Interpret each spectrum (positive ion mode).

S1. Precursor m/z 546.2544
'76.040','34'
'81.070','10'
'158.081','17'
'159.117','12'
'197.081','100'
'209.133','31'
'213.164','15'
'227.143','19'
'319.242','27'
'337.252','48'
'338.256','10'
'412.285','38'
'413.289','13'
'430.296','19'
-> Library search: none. Formula: undetermined. Low-mass fragments fit 159.117 C12H15+, 158.081 C7H12NO3+, 81.070 C6H9+, 76.040 C2H6NO2+. RT = 3.6 min

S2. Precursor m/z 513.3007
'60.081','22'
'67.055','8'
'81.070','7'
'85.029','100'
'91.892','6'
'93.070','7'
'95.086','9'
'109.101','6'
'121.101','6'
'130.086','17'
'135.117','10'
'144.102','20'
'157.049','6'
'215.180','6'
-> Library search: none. Formula: undetermined. Low-mass fragments fit 144.102 C7H14NO2+, 135.117 C10H15+, 130.086 C6H12NO2+, 121.101 C9H13+, 109.101 C8H13+, 95.086 C7H11+, 93.070 C7H9+, 85.029 C4H5O2+, 81.070 C6H9+, 67.055 C5H7+, 60.081 C3H10N+. RT = 3.7 min

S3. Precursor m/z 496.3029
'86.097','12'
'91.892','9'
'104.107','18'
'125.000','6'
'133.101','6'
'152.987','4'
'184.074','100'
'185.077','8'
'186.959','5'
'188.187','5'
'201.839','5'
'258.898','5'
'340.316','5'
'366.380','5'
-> Probably PC 15:0, C23H46NO8P, as [M+H]+. A better scan would help confirm this. Estimated probability 0.87. RT = 3.4 min.
Annotated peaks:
  184.074 C5H15NO4P+
  133.101 C10H13+
  125.000 C2H6O4P+
  104.107 C5H14NO+
  86.097 C5H12N+

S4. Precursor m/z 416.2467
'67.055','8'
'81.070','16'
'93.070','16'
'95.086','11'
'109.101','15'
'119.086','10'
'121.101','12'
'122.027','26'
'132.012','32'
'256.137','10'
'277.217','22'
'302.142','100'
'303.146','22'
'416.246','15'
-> Tentative composition C21H38NO5S+. Estimated probability 0.57. RT = 3.8 min.
Annotated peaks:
  416.246 C21H38NO5S+ precursor
  302.142 C14H24NO4S+ loss of C7H14O
  277.217 C18H29O2+ loss of C3H9NO3S
  256.137 C13H22NO2S+ loss of C8H16O3
  132.012 C4H6NO2S+
  122.027 C3H8NO2S+
  121.101 C9H13+
  119.086 C9H11+
  109.101 C8H13+
  95.086 C7H11+
  93.070 C7H9+
  81.070 C6H9+
  67.055 C5H7+

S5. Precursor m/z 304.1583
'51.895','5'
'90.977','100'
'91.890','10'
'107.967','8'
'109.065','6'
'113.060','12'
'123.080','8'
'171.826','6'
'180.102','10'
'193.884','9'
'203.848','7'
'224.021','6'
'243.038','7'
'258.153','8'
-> Composition C14H26NO4S+; not identified further. A better scan would help confirm this. Some main peaks are unassigned, so the spectrum may be mixed. RT = 3.4 min

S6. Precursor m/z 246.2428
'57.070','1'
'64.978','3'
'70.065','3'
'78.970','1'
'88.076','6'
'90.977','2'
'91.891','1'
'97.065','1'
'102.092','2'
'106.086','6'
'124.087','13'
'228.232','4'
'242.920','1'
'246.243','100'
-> Composition C14H32NO2+; not identified further. Class: Fatty Acyls. Estimated probability 1.00. RT = 3.7 min.
Annotated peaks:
  246.243 C14H32NO2+ precursor
  228.232 C14H30NO+ loss of H2O
  97.065 C6H9O+ loss of C8H23NO
  57.070 C4H9+ loss of C10H23NO2

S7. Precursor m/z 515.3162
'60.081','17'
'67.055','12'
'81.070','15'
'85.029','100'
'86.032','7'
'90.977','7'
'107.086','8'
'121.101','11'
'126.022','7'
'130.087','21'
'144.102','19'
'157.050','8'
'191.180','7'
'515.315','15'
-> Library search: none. Tentative formulas, best first: C26H47N2O6S+ (score 0.17, explains 78%). Low-mass fragments fit 157.050 C7H9O4+, 144.102 C7H14NO2+, 130.087 C6H12NO2+, 121.101 C9H13+, 107.086 C8H11+, 85.029 C4H5O2+, 81.070 C6H9+, 67.055 C5H7+, 60.081 C3H10N+. RT = 3.7 min

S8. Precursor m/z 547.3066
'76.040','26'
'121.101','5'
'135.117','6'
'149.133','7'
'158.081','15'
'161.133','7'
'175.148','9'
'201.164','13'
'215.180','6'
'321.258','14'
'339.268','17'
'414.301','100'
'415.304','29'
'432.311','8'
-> Composition C26H47N2O8S+; not identified further. RT = 4.0 min

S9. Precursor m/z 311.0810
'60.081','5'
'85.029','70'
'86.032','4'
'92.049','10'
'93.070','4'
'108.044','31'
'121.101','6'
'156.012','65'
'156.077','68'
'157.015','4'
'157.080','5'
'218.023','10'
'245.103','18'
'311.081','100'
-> [M+H]+ of C12H14N4O4S; best candidate, uncertain: Sulfadimethoxine, COc1cc(NS(=O)(=O)c2ccc(N)cc2)nc(OC)n1. Class: Benzene and substituted derivatives. Estimated probability 0.59. RT = 3.4 min.
Annotated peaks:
  311.081 C12H15N4O4S+ precursor
  245.103 C12H13N4O2+ loss of H2O2S
  218.023 C6H8N3O4S+ loss of C6H7N
  156.077 C6H10N3O2+ loss of C6H5NO2S
  156.012 C6H6NO2S+ loss of C6H9N3O2
  121.101 C9H13+ loss of C3H2N4O4S
  108.044 C6H6NO+
  93.070 C7H9+
  92.049 C6H6N+
  85.029 C4H5O2+
  60.081 C3H10N+
Candidates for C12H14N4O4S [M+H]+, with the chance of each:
  59% Sulfadimethoxine, COc1cc(NS(=O)(=O)c2ccc(N)cc2)nc(OC)n1
  15% sulphamoprine, COc1cc(OC)nc(NS(=O)(=O)c2ccc(N)cc2)n1
  10% Sulfadoxine, COc1ncnc(NS(=O)(=O)c2ccc(N)cc2)c1OC
  16% none of these

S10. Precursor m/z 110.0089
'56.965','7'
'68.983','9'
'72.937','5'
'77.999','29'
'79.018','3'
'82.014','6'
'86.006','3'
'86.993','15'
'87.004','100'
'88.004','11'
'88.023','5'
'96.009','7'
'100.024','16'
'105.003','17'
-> Likely magnesium adduct ion: MgC3H4NO2+. Estimated probability 0.94. RT = 3.9 min

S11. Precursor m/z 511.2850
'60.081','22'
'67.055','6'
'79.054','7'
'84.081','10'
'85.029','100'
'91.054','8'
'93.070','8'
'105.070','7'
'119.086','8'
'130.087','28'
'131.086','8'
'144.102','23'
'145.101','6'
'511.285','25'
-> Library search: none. Tentative formulas, best first: C26H43N2O6S+ (score 0.10, explains 100%). Low-mass fragments fit 145.101 C11H13+, 144.102 C7H14NO2+, 131.086 C10H11+, 130.087 C6H12NO2+, 119.086 C9H11+, 105.070 C8H9+, 93.070 C7H9+, 91.054 C7H7+, 85.029 C4H5O2+, 84.081 C5H10N+, 79.054 C6H7+, 67.055 C5H7+, 60.081 C3H10N+. RT = 3.6 min

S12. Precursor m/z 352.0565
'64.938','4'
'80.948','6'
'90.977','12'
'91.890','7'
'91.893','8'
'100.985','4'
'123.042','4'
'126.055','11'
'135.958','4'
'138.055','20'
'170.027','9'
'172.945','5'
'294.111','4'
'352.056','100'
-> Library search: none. Tentative formulas, best first: C15H12F2N3O3S+ (score 0.88, explains 45%). Under C15H12F2N3O3S+: main product ions: 170.027 C7H8NO2S+, 126.055 C6H8NO2+, 100.985 C4H2FS+. RT = 3.6 min

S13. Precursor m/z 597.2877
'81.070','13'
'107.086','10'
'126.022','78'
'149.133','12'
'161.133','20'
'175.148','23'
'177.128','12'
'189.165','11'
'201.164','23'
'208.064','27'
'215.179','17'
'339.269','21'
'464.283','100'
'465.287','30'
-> Composition C26H49N2O9S2+; not identified further. Class: Steroids and steroid derivatives. Estimated probability 0.99. RT = 3.8 min.
Annotated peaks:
  339.269 C24H35O+
  215.179 C16H23+
  208.064 C7H14NO4S+
  201.164 C15H21+
  189.165 C14H21+
  177.128 C12H17O+
  175.148 C13H19+
  161.133 C12H17+
  149.133 C11H17+
  126.022 C2H8NO3S+
  107.086 C8H11+
  81.070 C6H9+

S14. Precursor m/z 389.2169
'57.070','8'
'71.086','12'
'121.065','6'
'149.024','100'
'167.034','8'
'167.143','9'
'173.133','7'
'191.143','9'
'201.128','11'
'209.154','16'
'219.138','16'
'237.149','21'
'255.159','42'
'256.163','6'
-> C19H33O8+; most likely C19H32O8 as [M+H]+. No structure assigned. Estimated probability 0.75. RT = 3.7 min.
Annotated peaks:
  255.159 C14H23O4+ loss of C5H10O4
  237.149 C14H21O3+ loss of C5H12O5
  209.154 C13H21O2+ loss of C6H12O6
  201.128 C14H17O+ loss of C5H16O7
  191.143 C13H19O+ loss of C6H14O7
  173.133 C13H17+
  167.143 C11H19O+
  167.034 C8H7O4+
  149.024 C8H5O3+
  121.065 C8H9O+
  71.086 C5H11+
  57.070 C4H9+

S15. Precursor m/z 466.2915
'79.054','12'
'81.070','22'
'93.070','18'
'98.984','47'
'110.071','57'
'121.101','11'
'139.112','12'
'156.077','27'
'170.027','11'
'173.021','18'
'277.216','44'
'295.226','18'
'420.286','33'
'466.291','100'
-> Tentative composition C24H40N3O6+. Another ion of the same compound would help confirm this. Estimated probability 0.54. RT = 3.4 min.
Annotated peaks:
  466.291 C24H40N3O6+ precursor
  420.286 C23H38N3O4+ loss of CH2O2
  295.226 C18H31O3+ loss of C6H9N3O3
  277.216 C18H29O2+ loss of C6H11N3O4
  156.077 C6H10N3O2+
  139.112 C9H15O+
  121.101 C9H13+
  110.071 C5H8N3+
  93.070 C7H9+
  81.070 C6H9+
  79.054 C6H7+

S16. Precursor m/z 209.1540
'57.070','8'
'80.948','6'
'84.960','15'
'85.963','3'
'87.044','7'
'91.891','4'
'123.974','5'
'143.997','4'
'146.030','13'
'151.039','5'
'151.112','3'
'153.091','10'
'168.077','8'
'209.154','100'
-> Tentative composition C13H21O2+. A better scan would help confirm this. RT = 3.8 min

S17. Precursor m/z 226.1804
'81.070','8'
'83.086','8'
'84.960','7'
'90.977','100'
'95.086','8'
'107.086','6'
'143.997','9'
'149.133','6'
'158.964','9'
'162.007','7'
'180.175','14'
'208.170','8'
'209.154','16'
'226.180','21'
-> Tentative composition C13H24NO2+. Some main peaks are unassigned, so the spectrum may be mixed. RT = 3.8 min

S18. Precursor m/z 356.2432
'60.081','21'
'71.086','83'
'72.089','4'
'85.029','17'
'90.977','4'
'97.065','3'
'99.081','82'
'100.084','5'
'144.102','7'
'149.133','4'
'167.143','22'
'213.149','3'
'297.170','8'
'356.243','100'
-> A weak lead: CAR 12:2;O, C19H33NO5, [M+H]+. Estimated probability 0.82. RT = 3.4 min.
Annotated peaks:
  356.243 C19H34NO5+ precursor
  297.170 C16H25O5+ loss of C3H9N
  167.143 C11H19O+ loss of C8H15NO4
  149.133 C11H17+
  144.102 C7H14NO2+
  99.081 C6H11O+
  85.029 C4H5O2+
  71.086 C5H11+
  60.081 C3H10N+

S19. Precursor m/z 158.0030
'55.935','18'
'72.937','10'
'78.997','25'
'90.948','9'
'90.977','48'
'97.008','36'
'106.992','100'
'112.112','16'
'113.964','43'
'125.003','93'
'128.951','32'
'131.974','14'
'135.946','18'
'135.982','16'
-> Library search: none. Formula: undetermined. RT = 3.8 min

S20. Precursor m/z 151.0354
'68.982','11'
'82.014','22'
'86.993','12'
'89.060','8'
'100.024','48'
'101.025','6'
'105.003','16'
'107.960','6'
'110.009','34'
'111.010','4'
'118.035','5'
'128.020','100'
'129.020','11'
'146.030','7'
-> Likely magnesium adduct ion: MgC5H7N2O2+. Estimated probability 0.79. RT = 3.7 min

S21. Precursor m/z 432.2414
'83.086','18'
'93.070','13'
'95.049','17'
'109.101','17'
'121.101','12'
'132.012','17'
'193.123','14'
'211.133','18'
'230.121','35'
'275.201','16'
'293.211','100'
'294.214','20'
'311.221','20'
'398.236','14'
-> Tentative composition C21H38NO6S+. Estimated probability 0.50. RT = 3.6 min.
Annotated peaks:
  293.211 C18H29O3+ loss of C3H9NO3S
  275.201 C18H27O2+ loss of C3H11NO4S
  230.121 C11H20NO2S+
  211.133 C12H19O3+
  193.123 C12H17O2+
  132.012 C4H6NO2S+
  121.101 C9H13+
  109.101 C8H13+
  95.049 C6H7O+
  93.070 C7H9+
  83.086 C6H11+

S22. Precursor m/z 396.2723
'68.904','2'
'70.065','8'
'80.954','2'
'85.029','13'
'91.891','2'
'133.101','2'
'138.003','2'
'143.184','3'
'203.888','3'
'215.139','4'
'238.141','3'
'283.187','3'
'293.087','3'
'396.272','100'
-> Tentative composition C20H39NNaO5+. Another ion of the same compound would help confirm this. Estimated probability 0.83. RT = 3.4 min.
Annotated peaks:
  396.272 C20H39NNaO5+ precursor
  238.141 C11H21NNaO3+ loss of C9H18O2
  133.101 C10H13+
  85.029 C4H5O2+
  70.065 C4H8N+

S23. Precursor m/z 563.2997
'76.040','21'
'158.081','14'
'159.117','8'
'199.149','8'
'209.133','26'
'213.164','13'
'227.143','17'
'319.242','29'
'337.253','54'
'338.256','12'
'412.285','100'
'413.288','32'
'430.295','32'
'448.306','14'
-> Composition C26H47N2O9S+; not identified further. RT = 3.6 min

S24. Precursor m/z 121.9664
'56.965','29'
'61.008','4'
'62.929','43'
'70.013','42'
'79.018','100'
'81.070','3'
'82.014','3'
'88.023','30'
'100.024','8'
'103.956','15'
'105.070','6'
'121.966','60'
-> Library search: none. Formula: undetermined. Neutral losses: H2O to 103.956. RT = 3.7 min

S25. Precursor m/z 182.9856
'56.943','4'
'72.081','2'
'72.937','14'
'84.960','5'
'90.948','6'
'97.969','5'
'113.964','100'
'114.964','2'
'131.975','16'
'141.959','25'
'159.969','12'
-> Reads as inorganic or metal-containing ion. Estimated probability 0.80. RT = 3.9 min

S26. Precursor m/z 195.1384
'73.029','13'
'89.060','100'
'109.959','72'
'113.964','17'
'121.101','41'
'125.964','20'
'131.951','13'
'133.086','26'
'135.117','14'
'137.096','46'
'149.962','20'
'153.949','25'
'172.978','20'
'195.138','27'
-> C12H19O2+; most likely C12H18O2 as [M+H]+. No structure assigned. RT = 3.6 min

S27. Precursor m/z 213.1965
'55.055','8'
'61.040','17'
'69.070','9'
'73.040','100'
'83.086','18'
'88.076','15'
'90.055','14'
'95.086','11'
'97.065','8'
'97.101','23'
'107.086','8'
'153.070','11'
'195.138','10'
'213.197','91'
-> C12H25N2O+; most likely C12H24N2O as [M+H]+. No structure assigned. Estimated probability 0.82. RT = 3.7 min.
Annotated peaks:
  213.197 C12H25N2O+ precursor
  107.086 C8H11+ loss of C4H14N2O
  97.101 C7H13+ loss of C5H12N2O
  97.065 C6H9O+ loss of C6H16N2
  95.086 C7H11+ loss of C5H14N2O
  88.076 C4H10NO+ loss of C8H15N
  83.086 C6H11+ loss of C6H14N2O
  73.040 C2H5N2O+ loss of C10H20
  69.070 C5H9+ loss of C7H16N2O
  55.055 C4H7+ loss of C8H18N2O

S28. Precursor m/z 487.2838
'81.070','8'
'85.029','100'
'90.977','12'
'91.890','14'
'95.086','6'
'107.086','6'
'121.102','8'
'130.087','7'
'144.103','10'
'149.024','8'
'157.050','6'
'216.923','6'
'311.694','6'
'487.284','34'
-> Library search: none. Tentative formulas, best first: C24H43N2O6S+ (score 0.11, explains 61%). Low-mass fragments fit 157.050 C7H9O4+, 144.103 C7H14NO2+, 130.087 C6H12NO2+, 121.102 C9H13+, 107.086 C8H11+, 95.086 C7H11+, 85.029 C4H5O2+, 81.070 C6H9+. RT = 3.6 min

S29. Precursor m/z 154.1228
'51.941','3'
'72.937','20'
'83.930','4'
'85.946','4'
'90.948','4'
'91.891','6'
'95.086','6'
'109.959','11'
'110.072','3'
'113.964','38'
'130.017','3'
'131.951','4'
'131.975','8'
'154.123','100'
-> Reads as inorganic or metal-containing ion. Estimated probability 0.80. RT = 4.0 min

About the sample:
Organism or sample type: Homo sapiens
MS platform: Q Exactive
Study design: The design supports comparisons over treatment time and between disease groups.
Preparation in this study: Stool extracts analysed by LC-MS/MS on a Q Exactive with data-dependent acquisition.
This injection: material: feces; time: week 0; clinical group: Crohn's disease
Data set: Untargeted Metabolomics Samples UCSD
Accession: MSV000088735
